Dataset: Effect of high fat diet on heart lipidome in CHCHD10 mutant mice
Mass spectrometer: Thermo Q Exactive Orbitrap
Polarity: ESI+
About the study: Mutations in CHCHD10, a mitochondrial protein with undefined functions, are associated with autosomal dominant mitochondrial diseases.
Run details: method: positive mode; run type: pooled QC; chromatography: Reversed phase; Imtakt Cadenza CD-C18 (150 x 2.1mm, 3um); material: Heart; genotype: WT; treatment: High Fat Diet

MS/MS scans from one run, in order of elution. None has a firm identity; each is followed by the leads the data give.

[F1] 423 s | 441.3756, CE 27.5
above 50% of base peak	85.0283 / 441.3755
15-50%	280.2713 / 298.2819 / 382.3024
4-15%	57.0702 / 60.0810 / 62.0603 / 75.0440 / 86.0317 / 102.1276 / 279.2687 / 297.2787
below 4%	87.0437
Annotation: Tentative composition C26H50NO4+. The selected precursor is its M+1 isotope peak.

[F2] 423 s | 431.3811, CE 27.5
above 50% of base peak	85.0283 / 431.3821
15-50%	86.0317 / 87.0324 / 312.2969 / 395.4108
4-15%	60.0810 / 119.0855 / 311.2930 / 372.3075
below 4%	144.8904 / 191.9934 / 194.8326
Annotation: Mass differences fit C3H9N to 372.3075. Small ions: 119.0855 C9H11+, 85.0283 C4H5O2+, 60.0810 C3H10N+.

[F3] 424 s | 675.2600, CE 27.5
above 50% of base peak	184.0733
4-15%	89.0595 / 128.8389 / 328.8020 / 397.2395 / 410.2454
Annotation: Small ions: 89.0595 C4H9O2+. Tentative formulas, best first: C29H43N2O16+ (79% of fragment height).

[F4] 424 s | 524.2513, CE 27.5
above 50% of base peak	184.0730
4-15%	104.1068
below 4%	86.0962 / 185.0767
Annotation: Tentative composition C23H45KNNaO6P+. This ion alone may not settle the call. The spectrum may be mixed.
Fragment ions: 104.1068: C5H14NO+

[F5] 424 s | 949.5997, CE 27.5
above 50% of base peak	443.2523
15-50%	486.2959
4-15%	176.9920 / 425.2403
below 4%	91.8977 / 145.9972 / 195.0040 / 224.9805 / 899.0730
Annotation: Likely the lipid LPE O-18:2 (C23H46NO6P, [2M+Na]+). This ion alone may not settle the call.
Fragment ions: 176.9920: C3H7NaO5P+

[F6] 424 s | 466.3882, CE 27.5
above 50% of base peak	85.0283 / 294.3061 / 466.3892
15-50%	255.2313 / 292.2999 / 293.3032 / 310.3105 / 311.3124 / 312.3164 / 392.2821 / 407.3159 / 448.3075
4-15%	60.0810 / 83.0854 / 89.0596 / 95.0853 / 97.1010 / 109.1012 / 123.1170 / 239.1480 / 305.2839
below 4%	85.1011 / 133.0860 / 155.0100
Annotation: A weak lead: CAR 21:2, C28H51NO4, [M+H]+. The spectrum may be mixed.
Fragment ions: 60.0810: C3H10N+; 83.0854: C6H11+; 85.0283: C4H5O2+; 95.0853: C7H11+; 97.1010: C7H13+; 109.1012: C8H13+; 123.1170: C9H15+; 255.2313: C16H31O2+; 292.2999: C20H38N+; 305.2839: C21H37O+; 310.3105: C20H40NO+; 407.3159: C25H43O4+ (C3H9N lost); 466.3892: C28H52NO4+ (precursor)

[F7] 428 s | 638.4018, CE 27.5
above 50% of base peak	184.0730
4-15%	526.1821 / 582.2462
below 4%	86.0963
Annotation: A weak lead: PC 23:1;O2, C31H60NO10P, [M+H]+. The spectrum may be mixed.

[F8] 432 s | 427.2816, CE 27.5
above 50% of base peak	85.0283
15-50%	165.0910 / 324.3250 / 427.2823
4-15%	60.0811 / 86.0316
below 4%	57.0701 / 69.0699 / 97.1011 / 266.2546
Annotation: Small ions: 85.0283 C4H5O2+, 60.0811 C3H10N+.
